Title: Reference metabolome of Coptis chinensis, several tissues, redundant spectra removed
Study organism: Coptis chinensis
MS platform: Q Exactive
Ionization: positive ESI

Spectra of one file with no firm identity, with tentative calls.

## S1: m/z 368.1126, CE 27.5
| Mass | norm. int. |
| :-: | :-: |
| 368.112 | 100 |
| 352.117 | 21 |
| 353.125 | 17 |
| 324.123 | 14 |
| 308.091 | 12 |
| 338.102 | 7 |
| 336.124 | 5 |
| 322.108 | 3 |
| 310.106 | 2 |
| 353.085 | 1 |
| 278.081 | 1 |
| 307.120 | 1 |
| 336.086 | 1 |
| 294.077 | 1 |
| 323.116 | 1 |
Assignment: Likely formula C20H17NO6 ([M+H]+, ion C20H18NO6+).

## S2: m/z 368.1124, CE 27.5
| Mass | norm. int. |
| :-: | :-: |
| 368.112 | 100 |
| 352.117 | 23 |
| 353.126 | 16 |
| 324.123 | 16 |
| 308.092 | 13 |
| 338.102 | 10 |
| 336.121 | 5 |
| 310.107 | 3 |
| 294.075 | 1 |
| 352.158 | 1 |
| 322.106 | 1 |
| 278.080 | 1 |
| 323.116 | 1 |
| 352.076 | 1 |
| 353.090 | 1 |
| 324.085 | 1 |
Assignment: Likely formula C20H17NO6 ([M+H]+, ion C20H18NO6+).

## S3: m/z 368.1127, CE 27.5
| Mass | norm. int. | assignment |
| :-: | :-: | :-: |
| 179.070 | 100 | C10H11O3+ |
| 177.018 | 57 | C9H5O4+ |
| 368.113 | 53 | C20H18NO6+ (precursor) |
| 337.139 | 41 |  |
| 322.115 | 33 |  |
| 306.120 | 21 |  |
| 206.090 | 20 |  |
| 205.086 | 15 | C12H13O3+ |
| 136.052 | 12 | C8H8O2+• |
| 338.104 | 11 |  |
| 336.131 | 10 |  |
| 191.066 | 9 |  |
| 353.127 | 7 |  |
| 181.086 | 7 | C10H13O3+ |
| 305.113 | 6 |  |
| 190.063 | 6 |  |
| 290.088 | 6 |  |
| 350.101 | 6 | C20H16NO5+ |
| 91.055 | 6 | C7H7+ |
| 321.110 | 5 |  |
| 164.047 | 5 |  |
| 294.120 | 5 |  |
| 262.095 | 4 |  |
| 123.081 | 4 | C8H11O+ |
| 306.085 | 4 |  |
| 200.079 | 4 |  |
| 182.090 | 4 |  |
| 350.064 | 4 |  |
Assignment: Tentative composition C20H18NO6+.

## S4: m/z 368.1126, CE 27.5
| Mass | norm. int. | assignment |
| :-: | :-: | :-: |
| 368.112 | 100 | C20H18NO6+ (precursor) |
| 352.081 | 51 | C19H14NO6+ |
| 324.087 | 45 | C18H14NO5+ |
| 353.088 | 28 |  |
| 338.065 | 13 | C18H12NO6+ |
| 294.215 | 12 |  |
| 322.109 | 9 | C19H16NO4+ |
| 323.115 | 8 | C19H17NO4+• |
| 338.103 | 6 | C19H16NO5+ |
| 340.116 | 5 |  |
| 71.086 | 4 |  |
| 353.125 | 4 |  |
| 336.123 | 3 |  |
| 337.131 | 3 |  |
| 81.070 | 3 | C6H9+ |
| 308.094 | 3 |  |
| 336.086 | 3 | C19H14NO5+ |
| 294.111 | 2 |  |
| 99.081 | 2 | C6H11O+ |
| 249.829 | 2 |  |
| 155.153 | 2 |  |
| 337.062 | 2 |  |
| 69.070 | 2 |  |
Assignment: Tentative composition C20H18NO6+.
Chance of each structure for C20H17NO6 [M+H]+: COc1ccc2cc3c4c(cc(OC)c(O)c4c2c1OC)C(=O)C(=O)N3C (10%); 13-Hydroxyoxyberberine, COc1ccc2c(O)c3n(c(=O)c2c1OC)CCc1cc2c(cc1-3)OCO2 (6%); COc1ccc2cc(-c3cc4c(cc3C=O)OCO4)n(C)c(=O)c2c1OC (4%); not listed (80%)

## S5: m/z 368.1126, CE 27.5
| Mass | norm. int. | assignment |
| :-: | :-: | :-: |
| 368.112 | 100 | C20H18NO6+ (precursor) |
| 352.118 | 17 |  |
| 324.123 | 14 | C19H18NO4+ |
| 353.126 | 14 |  |
| 308.092 | 14 | C18H14NO4+ |
| 338.104 | 6 | C19H16NO5+ |
| 310.107 | 3 | C18H16NO4+ |
| 336.124 | 3 |  |
| 336.087 | 1 | C19H14NO5+ |
| 353.089 | 1 |  |
| 294.076 | 1 | C17H12NO4+ |
| 310.939 | 1 |  |
| 162.949 | 1 |  |
| 307.121 | 1 |  |
| 350.926 | 1 |  |
| 64.958 | 1 |  |
Assignment: Likely formula C20H17NO6 ([M+H]+, ion C20H18NO6+).

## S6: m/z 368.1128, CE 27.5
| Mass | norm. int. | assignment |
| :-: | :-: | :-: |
| 368.112 | 100 | C20H18NO6+ (precursor) |
| 353.089 | 44 | C19H15NO6+• |
| 338.066 | 36 | C18H12NO6+ |
| 336.087 | 23 | C19H14NO5+ |
| 320.055 | 13 | C18H10NO5+ |
| 292.060 | 13 | C17H10NO4+ |
| 335.079 | 11 | C19H13NO5+• |
| 321.063 | 8 | C18H11NO5+• |
| 308.092 | 5 | C18H14NO4+ |
| 350.101 | 5 |  |
| 338.102 | 5 | C19H16NO5+ |
| 322.108 | 4 | C19H16NO4+ |
| 149.060 | 2 | C9H9O2+ |
| 340.117 | 2 |  |
| 193.049 | 2 | C10H9O4+ |
| 322.072 | 2 | C18H12NO5+ |
| 337.094 | 2 |  |
| 294.075 | 2 |  |
| 324.085 | 2 |  |
| 135.044 | 2 |  |
| 310.070 | 2 |  |
| 81.070 | 1 |  |
| 276.204 | 1 |  |
| 321.097 | 1 |  |
| 325.092 | 1 |  |
Assignment: Likely formula C20H17NO6 ([M+H]+, ion C20H18NO6+).

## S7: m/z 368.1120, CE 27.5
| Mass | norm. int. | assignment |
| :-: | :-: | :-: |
| 368.112 | 100 | C20H18NO6+ (precursor) |
| 308.092 | 14 | C18H14NO4+ |
| 336.123 | 4 |  |
| 337.129 | 2 |  |
| 338.102 | 2 | C19H16NO5+ |
| 353.089 | 2 | C19H15NO6+• |
| 294.076 | 2 | C17H12NO4+ |
| 352.117 | 1 |  |
| 353.126 | 1 |  |
| 280.097 | 1 | C17H14NO3+ |
| 310.108 | 1 | C18H16NO4+ |
| 320.092 | 1 | C19H14NO4+ |
| 322.106 | 1 |  |
| 324.119 | 1 |  |
| 336.088 | 1 | C19H14NO5+ |
| 340.115 | 1 |  |
| 278.081 | 1 |  |
Assignment: Likely formula C20H17NO6 ([M+H]+, ion C20H18NO6+).

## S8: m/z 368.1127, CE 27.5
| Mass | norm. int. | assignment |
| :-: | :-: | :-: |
| 350.065 | 100 |  |
| 149.060 | 90 | C9H9O2+ |
| 322.070 | 81 | C18H12NO5+ |
| 322.107 | 67 | C19H16NO4+ |
| 276.065 | 51 | C17H10NO3+ |
| 174.055 | 39 | C10H8NO2+ |
| 350.103 | 38 | C20H16NO5+ |
| 306.076 | 28 | C18H12NO4+ |
| 119.049 | 27 | C8H7O+ |
| 368.113 | 26 | C20H18NO6+ (precursor) |
| 177.018 | 23 | C9H5O4+ |
| 149.023 | 21 | C8H5O3+ |
| 340.081 | 19 | C18H14NO6+ |
| 91.055 | 14 | C7H7+ |
| 278.081 | 14 | C17H12NO3+ |
| 321.098 | 12 |  |
| 292.061 | 10 | C17H10NO4+ |
| 308.091 | 10 | C18H14NO4+ |
| 307.083 | 9 |  |
| 294.112 | 8 | C18H16NO3+ |
| 336.086 | 7 | C19H14NO5+ |
| 320.055 | 7 | C18H10NO5+ |
| 291.088 | 7 |  |
| 264.066 | 6 | C16H10NO3+ |
| 147.044 | 6 | C9H7O2+ |
| 177.055 | 6 | C10H9O3+ |
| 280.096 | 6 | C17H14NO3+ |
| 137.060 | 6 | C8H9O2+ |
Assignment: Likely formula C20H17NO6 ([M+H]+, ion C20H18NO6+).

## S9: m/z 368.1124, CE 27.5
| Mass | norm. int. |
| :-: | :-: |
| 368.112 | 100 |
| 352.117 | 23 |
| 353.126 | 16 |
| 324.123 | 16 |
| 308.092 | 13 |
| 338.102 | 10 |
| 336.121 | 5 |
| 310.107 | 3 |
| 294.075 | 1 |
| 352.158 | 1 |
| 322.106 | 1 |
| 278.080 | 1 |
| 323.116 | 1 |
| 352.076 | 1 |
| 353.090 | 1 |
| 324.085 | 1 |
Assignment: Likely formula C20H17NO6 ([M+H]+, ion C20H18NO6+).

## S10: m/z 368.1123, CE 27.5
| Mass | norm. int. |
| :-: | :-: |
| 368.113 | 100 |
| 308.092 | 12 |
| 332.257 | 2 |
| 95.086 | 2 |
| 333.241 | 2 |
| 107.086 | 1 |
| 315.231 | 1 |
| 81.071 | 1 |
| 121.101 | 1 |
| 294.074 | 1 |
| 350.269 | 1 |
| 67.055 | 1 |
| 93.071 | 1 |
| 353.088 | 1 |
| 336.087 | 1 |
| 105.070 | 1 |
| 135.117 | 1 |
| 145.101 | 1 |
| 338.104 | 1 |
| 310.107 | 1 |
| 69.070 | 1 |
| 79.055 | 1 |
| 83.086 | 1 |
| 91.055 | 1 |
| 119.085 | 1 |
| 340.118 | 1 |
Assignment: Losses from the precursor: C2H4O2 to 308.092. By mass alone: 145.101 C11H13+, 135.117 C10H15+, 121.101 C9H13+, 107.086 C8H11+, 105.070 C8H9+, 95.086 C7H11+, 93.071 C7H9+, 81.071 C6H9+. Tentative formulas, best first: C20H18NO6+ (score 0.45, explains 64%). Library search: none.

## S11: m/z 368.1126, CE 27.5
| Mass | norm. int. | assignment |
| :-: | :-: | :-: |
| 368.112 | 100 | C20H18NO6+ (precursor) |
| 352.118 | 17 |  |
| 324.123 | 14 | C19H18NO4+ |
| 353.126 | 14 |  |
| 308.092 | 14 | C18H14NO4+ |
| 338.104 | 6 | C19H16NO5+ |
| 310.107 | 3 | C18H16NO4+ |
| 336.124 | 3 |  |
| 336.087 | 1 | C19H14NO5+ |
| 353.089 | 1 |  |
| 294.076 | 1 | C17H12NO4+ |
| 310.939 | 1 |  |
| 162.949 | 1 |  |
| 307.121 | 1 |  |
| 350.926 | 1 |  |
| 64.958 | 1 |  |
Assignment: Likely formula C20H17NO6 ([M+H]+, ion C20H18NO6+).

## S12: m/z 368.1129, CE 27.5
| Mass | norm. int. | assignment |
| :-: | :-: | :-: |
| 368.113 | 100 | C20H18NO6+ (precursor) |
| 308.091 | 10 | C18H14NO4+ |
| 202.180 | 5 |  |
| 184.170 | 4 |  |
| 72.045 | 3 | C3H6NO+ |
| 359.170 | 3 |  |
| 353.089 | 2 | C19H15NO6+• |
| 294.076 | 1 | C17H12NO4+ |
| 93.071 | 1 | C7H9+ |
| 114.092 | 1 |  |
| 310.108 | 1 | C18H16NO4+ |
| 338.103 | 1 | C19H16NO5+ |
| 340.117 | 1 | C19H18NO5+ |
| 97.029 | 1 | C5H5O2+ |
| 121.101 | 1 |  |
| 69.071 | 1 | C5H9+ |
| 81.070 | 1 | C6H9+ |
| 278.082 | 1 | C17H12NO3+ |
| 336.087 | 1 | C19H14NO5+ |
Assignment: Tentative composition C20H18NO6+.

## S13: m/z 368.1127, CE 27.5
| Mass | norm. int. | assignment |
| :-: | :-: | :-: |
| 350.065 | 100 |  |
| 149.060 | 90 | C9H9O2+ |
| 322.070 | 81 | C18H12NO5+ |
| 322.107 | 67 | C19H16NO4+ |
| 276.065 | 51 | C17H10NO3+ |
| 174.055 | 39 | C10H8NO2+ |
| 350.103 | 38 | C20H16NO5+ |
| 306.076 | 28 | C18H12NO4+ |
| 119.049 | 27 | C8H7O+ |
| 368.113 | 26 | C20H18NO6+ (precursor) |
| 177.018 | 23 | C9H5O4+ |
| 149.023 | 21 | C8H5O3+ |
| 340.081 | 19 | C18H14NO6+ |
| 91.055 | 14 | C7H7+ |
| 278.081 | 14 | C17H12NO3+ |
| 321.098 | 12 |  |
| 292.061 | 10 | C17H10NO4+ |
| 308.091 | 10 | C18H14NO4+ |
| 307.083 | 9 |  |
| 294.112 | 8 | C18H16NO3+ |
| 336.086 | 7 | C19H14NO5+ |
| 320.055 | 7 | C18H10NO5+ |
| 291.088 | 7 |  |
| 264.066 | 6 | C16H10NO3+ |
| 147.044 | 6 | C9H7O2+ |
| 177.055 | 6 | C10H9O3+ |
| 280.096 | 6 | C17H14NO3+ |
| 137.060 | 6 | C8H9O2+ |
Assignment: Likely formula C20H17NO6 ([M+H]+, ion C20H18NO6+).

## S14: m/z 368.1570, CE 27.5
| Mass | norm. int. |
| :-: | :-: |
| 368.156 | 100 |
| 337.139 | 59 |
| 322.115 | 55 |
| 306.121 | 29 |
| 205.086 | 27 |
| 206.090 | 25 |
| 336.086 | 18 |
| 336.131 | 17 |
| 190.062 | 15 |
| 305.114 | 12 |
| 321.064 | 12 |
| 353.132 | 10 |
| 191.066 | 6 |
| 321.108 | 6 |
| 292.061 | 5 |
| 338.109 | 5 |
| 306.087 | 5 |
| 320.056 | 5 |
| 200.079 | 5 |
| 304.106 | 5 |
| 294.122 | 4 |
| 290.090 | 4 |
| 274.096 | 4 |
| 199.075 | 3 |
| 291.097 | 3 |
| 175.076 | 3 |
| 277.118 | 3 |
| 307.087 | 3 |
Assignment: Losses from the precursor: CH4O to 336.131, C2H6O to 322.115. Formula: undetermined. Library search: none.

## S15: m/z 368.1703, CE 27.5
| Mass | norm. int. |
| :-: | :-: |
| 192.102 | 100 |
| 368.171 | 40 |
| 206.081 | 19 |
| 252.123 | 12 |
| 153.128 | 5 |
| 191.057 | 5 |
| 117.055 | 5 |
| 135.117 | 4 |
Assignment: Tentative formulas, best first: C18H26NO7+ (score 0.90, explains 97%). If C18H26NO7+: fragments: 252.123 C13H18NO4+, 206.081 C11H12NO3+, 192.102 C11H14NO2+, 153.128 C10H17O+, 117.055 C5H9O3+. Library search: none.
